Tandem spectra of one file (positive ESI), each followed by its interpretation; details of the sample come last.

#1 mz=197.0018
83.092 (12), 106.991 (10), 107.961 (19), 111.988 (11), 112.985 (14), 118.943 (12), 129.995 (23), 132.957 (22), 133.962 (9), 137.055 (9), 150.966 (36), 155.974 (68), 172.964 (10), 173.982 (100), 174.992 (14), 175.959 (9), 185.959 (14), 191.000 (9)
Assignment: Likely inorganic or metal-containing ion. A better scan would help confirm this. It comes off at 1.6 min.

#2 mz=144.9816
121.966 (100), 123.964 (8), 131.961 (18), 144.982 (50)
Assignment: Likely inorganic or metal-containing ion. It comes off at 1.6 min.

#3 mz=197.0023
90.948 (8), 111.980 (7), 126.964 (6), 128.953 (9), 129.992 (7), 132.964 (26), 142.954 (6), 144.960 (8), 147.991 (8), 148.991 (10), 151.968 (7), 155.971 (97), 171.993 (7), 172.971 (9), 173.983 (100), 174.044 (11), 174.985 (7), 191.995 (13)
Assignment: Likely inorganic or metal-containing ion. It comes off at 1.6 min.

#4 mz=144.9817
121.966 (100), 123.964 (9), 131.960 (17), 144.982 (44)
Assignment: Likely inorganic or metal-containing ion. It comes off at 1.6 min.

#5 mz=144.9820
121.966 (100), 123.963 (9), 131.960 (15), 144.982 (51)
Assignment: Likely inorganic or metal-containing ion. It comes off at 1.6 min.

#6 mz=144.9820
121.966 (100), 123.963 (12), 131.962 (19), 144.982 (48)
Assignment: Likely inorganic or metal-containing ion. It comes off at 1.7 min.

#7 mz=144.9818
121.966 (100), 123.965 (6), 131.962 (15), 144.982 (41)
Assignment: Likely inorganic or metal-containing ion. It comes off at 1.7 min.

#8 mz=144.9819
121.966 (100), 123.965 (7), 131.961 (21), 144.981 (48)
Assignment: Likely inorganic or metal-containing ion. It comes off at 1.7 min.

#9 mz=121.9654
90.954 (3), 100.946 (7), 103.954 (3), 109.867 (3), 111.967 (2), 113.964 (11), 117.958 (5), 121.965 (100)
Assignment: Likely inorganic or metal-containing ion. It comes off at 1.7 min.

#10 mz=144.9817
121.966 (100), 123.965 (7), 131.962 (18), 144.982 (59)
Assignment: Likely inorganic or metal-containing ion. It comes off at 1.7 min.

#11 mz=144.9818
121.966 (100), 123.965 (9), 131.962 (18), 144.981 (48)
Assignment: Likely inorganic or metal-containing ion. It comes off at 1.7 min.

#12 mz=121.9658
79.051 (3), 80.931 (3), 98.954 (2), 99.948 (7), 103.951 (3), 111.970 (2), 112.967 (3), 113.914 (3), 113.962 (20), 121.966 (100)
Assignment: Likely inorganic or metal-containing ion. It comes off at 1.7 min.

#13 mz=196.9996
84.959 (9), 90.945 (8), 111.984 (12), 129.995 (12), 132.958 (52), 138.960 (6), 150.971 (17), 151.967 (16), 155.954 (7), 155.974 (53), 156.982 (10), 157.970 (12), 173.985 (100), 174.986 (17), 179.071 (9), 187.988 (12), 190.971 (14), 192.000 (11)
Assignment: Likely inorganic or metal-containing ion. It comes off at 1.7 min.

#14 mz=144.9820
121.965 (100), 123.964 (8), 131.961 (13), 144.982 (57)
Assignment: Likely inorganic or metal-containing ion. It comes off at 1.7 min.

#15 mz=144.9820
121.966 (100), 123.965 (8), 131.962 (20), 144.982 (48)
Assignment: Likely inorganic or metal-containing ion. It comes off at 1.8 min.

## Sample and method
MS platform: maXis 4G
Run type: blank
Data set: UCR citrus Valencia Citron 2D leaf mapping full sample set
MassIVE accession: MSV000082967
